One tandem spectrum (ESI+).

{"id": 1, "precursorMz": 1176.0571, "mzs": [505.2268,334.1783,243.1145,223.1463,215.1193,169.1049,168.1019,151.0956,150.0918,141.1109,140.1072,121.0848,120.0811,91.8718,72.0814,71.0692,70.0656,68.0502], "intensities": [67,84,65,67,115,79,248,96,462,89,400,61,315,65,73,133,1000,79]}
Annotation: Small ions: 150.0918 C9H12NO+, 120.0811 C8H10N+, 72.0814 C4H10N+, 70.0656 C4H8N+, 68.0502 C4H6N+. No confident formula. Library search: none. Retention 7.4 min.

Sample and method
Species: Cyanobacteria
Acquired on: Q Exactive
Sample: method: Q Exactive positive, data-dependent top 4
Project: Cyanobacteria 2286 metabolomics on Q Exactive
